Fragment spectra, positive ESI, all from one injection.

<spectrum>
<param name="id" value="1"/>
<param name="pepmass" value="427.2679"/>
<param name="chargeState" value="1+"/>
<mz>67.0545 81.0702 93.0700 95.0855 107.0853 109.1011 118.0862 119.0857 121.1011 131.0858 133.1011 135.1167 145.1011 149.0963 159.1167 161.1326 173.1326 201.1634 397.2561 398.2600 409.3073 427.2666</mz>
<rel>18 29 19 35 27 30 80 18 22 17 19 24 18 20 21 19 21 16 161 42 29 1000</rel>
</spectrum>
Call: Precursor loses CH2O to 397.2561. Small ions: 173.1326 C13H17+, 161.1326 C12H17+, 159.1167 C12H15+, 145.1011 C11H13+, 135.1167 C10H15+, 133.1011 C10H13+, 131.0858 C10H11+, 119.0857 C9H11+, 118.0862 C5H12NO2+, 109.1011 C8H13+, 107.0853 C8H11+, 95.0855 C7H11+, 93.0700 C7H9+, 81.0702 C6H9+, 67.0545 C5H7+. No formula scored well. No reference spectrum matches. RT 4.6 min.

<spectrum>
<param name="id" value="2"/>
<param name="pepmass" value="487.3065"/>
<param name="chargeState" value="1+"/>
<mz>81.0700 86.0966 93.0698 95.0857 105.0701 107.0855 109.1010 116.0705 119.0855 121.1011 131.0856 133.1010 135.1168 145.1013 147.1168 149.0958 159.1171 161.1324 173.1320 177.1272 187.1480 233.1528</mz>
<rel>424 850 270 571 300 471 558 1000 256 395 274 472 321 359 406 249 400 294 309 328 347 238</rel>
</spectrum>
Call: Small ions: 173.1320 C13H17+, 161.1324 C12H17+, 159.1171 C12H15+, 147.1168 C11H15+, 145.1013 C11H13+, 135.1168 C10H15+, 133.1010 C10H13+, 131.0856 C10H11+, 119.0855 C9H11+, 116.0705 C5H10NO2+, 109.1010 C8H13+, 107.0855 C8H11+, 105.0701 C8H9+, 95.0857 C7H11+, 93.0698 C7H9+, 86.0966 C5H12N+, 81.0700 C6H9+. Often a marker: 86.0966 (leucine or isoleucine immonium); isomers are possible. No formula scored well. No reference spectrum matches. RT 4.6 min.

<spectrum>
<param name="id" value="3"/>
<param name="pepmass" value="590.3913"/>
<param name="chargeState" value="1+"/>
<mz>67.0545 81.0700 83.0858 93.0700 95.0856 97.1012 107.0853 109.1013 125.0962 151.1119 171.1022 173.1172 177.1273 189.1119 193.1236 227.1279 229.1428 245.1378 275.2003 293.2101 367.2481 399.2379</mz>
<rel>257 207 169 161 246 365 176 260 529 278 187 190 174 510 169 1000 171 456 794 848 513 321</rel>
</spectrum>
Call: Small ions: 171.1022 C9H15O3+, 109.1013 C8H13+, 107.0853 C8H11+, 97.1012 C7H13+, 95.0856 C7H11+, 93.0700 C7H9+, 83.0858 C6H11+, 81.0700 C6H9+, 67.0545 C5H7+. Tentative formulas, best first: C30H56NO10+, score 0.32. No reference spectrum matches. RT 4.8 min.

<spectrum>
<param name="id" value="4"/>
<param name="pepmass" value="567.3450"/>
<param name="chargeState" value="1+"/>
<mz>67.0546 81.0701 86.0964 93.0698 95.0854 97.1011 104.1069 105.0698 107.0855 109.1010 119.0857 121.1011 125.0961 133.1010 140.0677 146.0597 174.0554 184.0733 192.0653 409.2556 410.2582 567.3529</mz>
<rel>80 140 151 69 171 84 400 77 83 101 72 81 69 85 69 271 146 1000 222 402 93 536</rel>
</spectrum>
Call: Small ions: 133.1010 C10H13+, 119.0857 C9H11+, 109.1010 C8H13+, 107.0855 C8H11+, 105.0698 C8H9+, 104.1069 C5H14NO+, 97.1011 C7H13+, 95.0854 C7H11+, 93.0698 C7H9+, 86.0964 C5H12N+, 81.0701 C6H9+, 67.0546 C5H7+. Often a marker: 104.1069 (choline); isomers are possible. No formula scored well. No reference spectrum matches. RT 5.1 min.

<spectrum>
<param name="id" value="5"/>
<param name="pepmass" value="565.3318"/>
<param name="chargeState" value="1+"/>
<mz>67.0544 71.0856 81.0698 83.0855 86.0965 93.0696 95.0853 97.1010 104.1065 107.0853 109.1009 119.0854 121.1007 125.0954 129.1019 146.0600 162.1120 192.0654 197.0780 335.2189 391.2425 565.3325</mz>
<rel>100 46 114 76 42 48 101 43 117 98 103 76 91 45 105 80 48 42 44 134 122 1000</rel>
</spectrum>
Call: Small ions: 119.0854 C9H11+, 109.1009 C8H13+, 107.0853 C8H11+, 104.1065 C5H14NO+, 97.1010 C7H13+, 95.0853 C7H11+, 93.0696 C7H9+, 86.0965 C5H12N+, 83.0855 C6H11+, 81.0698 C6H9+, 71.0856 C5H11+, 67.0544 C5H7+. Often a marker: 104.1065 (choline); isomers are possible. Tentative formulas, best first: C26H49N2O11+, score 0.10. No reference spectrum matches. RT 5.1 min.

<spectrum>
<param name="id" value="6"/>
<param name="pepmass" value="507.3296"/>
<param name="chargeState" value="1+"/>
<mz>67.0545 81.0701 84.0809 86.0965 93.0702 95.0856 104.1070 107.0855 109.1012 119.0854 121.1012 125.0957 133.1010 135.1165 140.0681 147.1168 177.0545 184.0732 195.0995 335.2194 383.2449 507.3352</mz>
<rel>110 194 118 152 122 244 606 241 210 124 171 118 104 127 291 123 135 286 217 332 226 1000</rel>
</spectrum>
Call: Small ions: 147.1168 C11H15+, 135.1165 C10H15+, 133.1010 C10H13+, 119.0854 C9H11+, 109.1012 C8H13+, 107.0855 C8H11+, 104.1070 C5H14NO+, 95.0856 C7H11+, 93.0702 C7H9+, 86.0965 C5H12N+, 84.0809 C5H10N+, 81.0701 C6H9+, 67.0545 C5H7+. Often a marker: 104.1070 (choline), 84.0809 (lysine or pipecolate immonium); isomers are possible. No formula scored well. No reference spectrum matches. RT 5.2 min.

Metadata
Organism or sample type: Mus musculus
Acquired on: Q Exactive
Study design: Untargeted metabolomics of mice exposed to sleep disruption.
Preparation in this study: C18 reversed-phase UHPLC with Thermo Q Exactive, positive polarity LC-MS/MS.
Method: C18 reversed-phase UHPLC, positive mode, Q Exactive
Treatment: sleep disruption (group not specified)
Strain: C57BL/6N
Dataset: ONR MouseStudy
